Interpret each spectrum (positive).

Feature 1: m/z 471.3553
109.1033 7
133.1015 5 C10H13+
149.1322 7 C11H17+
203.1816 6 C15H23+
383.3415 39 C26H43N2+
384.3427 16
407.3354 5
425.3488 26 C28H45N2O+
426.3519 10
453.3430 100 C29H45N2O2+
454.3506 38
455.3524 8
469.3377 18
Tentative composition C29H47N2O3+. This scan alone may not settle the call. tR 7.9 min.

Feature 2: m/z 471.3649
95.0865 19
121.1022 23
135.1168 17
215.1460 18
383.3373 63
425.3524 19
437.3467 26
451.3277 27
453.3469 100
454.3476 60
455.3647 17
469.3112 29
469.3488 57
Low-mass fragments fit 121.1022 C9H13+, 95.0865 C7H11+. tR 7.9 min.

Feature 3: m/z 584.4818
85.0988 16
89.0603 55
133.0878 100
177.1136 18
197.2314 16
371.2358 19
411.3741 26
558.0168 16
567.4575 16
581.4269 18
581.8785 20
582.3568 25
Precursor loses NH3 to 567.4575. Low-mass fragments fit 89.0603 C4H9O2+. tR 7.9 min.

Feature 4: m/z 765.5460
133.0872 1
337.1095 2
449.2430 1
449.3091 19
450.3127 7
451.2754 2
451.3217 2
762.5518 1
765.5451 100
Tentative composition C42H79NaO8P+. Another ion of the same compound would help confirm this. tR 8.0 min.

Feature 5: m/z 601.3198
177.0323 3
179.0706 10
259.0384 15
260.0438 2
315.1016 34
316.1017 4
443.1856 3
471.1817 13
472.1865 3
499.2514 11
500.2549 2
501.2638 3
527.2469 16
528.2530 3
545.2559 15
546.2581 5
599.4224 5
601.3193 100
Candidate ion formulas, none certain: C37H45O7+ 0.13. Precursor loses C4H8 to 545.2559. tR 8.2 min.

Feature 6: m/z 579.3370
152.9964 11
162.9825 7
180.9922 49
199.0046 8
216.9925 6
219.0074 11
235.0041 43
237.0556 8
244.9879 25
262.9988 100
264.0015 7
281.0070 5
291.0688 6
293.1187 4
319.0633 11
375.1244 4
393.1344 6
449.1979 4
Tentative composition C28H52O10P+. This scan alone may not settle the call. tR 8.3 min.

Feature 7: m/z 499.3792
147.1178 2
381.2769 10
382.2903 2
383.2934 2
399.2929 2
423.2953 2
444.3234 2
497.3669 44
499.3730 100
Tentative composition C32H51O4+. This scan alone may not settle the call. tR 8.4 min.

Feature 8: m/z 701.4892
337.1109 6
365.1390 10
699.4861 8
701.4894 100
Tentative composition C36H70NaO11+. This scan alone may not settle the call. tR 8.5 min.

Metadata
Organism or sample type: Homo sapiens
Mass spectrometer: maXis
Preparation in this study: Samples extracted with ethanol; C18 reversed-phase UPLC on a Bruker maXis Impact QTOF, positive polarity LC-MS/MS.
Clinical group: healthy late preterm infant
Material: skin swab
Method: C18 RP-UPLC maXis Impact positive mode
MassIVE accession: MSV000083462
